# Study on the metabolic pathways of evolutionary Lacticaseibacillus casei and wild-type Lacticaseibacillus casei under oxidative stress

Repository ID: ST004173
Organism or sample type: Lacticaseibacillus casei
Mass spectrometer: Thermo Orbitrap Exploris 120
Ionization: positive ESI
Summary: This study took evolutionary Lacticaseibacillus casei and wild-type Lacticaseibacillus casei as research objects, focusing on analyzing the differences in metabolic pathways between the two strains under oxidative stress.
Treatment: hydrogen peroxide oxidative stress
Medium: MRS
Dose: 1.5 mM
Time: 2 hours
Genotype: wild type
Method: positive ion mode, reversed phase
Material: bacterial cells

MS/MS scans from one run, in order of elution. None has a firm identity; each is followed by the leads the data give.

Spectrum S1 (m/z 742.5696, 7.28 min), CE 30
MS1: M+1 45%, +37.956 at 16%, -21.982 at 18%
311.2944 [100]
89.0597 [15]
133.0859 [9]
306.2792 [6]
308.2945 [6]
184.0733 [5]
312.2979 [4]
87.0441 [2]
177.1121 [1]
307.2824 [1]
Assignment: [M+NH4]+ of C38H76O12; a weak lead is CCCCCCCCCCCCCCCCCC(=O)OCCOCCOCCOCCOCCOCCOCCOCCOCCOCCO or something close to it. Likely class: Fatty Acyls.
Assigned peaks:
311.2944 C20H39O2+
308.2945 C20H38NO+
306.2792 C20H36NO+
133.0859 C6H13O3+
89.0597 C4H9O2+
Possible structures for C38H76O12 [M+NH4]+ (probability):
CCCCCCCCCCCCCCCCCC(=O)OCCOCCOCCOCCOCCOCCOCCOCCOCCOCCO 0.68
not listed 0.32

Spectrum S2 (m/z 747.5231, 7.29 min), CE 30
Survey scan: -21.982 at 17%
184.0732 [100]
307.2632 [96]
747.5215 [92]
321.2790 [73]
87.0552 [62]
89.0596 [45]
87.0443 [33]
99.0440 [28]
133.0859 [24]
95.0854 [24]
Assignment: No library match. No formula scored well. Fragments with one fitting formula: 133.0859 C6H13O3+, 99.0440 C5H7O2+, 95.0854 C7H11+, 89.0596 C4H9O2+, 87.0552 C3H7N2O+, 87.0443 C4H7O2+. Often a marker: 133.0859 (polyethylene glycol unit), 89.0596 (polyethylene glycol unit); isomers are possible.

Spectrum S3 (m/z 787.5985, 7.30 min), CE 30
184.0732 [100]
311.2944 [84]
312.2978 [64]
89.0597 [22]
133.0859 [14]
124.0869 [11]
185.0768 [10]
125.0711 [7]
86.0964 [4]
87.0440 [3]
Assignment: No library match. No formula scored well. Fragments with one fitting formula: 133.0859 C6H13O3+, 125.0711 C6H9N2O+, 124.0869 C6H10N3+, 89.0597 C4H9O2+. Often a marker: 89.0597 (polyethylene glycol unit); isomers are possible.

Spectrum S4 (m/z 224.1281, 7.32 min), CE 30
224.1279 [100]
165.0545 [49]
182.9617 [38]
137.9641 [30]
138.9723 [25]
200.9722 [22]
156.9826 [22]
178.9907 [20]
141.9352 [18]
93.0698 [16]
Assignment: Ion formula probably C12H18NO3+. Much of the strong signal is not assigned to this ion. The spectrum may be mixed.

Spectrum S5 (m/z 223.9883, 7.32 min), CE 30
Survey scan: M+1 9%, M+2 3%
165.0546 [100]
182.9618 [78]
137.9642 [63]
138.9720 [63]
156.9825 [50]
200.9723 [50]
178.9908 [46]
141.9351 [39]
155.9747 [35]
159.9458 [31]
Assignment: Likely iron adduct ion: FeC7H8N2O3+.

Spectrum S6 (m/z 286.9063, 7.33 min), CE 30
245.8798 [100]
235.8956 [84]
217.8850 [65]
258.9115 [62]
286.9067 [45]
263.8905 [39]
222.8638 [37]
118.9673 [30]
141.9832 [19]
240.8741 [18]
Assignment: Reads as inorganic or metal-containing ion.

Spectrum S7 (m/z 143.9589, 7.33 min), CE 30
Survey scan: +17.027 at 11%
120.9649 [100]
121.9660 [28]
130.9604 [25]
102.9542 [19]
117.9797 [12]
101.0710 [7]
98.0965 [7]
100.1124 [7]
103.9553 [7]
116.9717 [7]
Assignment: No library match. No formula scored well.

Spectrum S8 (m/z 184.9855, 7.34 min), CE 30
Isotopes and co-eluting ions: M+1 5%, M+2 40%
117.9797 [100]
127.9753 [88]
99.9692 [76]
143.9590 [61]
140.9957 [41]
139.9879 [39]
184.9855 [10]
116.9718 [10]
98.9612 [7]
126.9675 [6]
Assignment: Reads as inorganic or metal-containing ion.
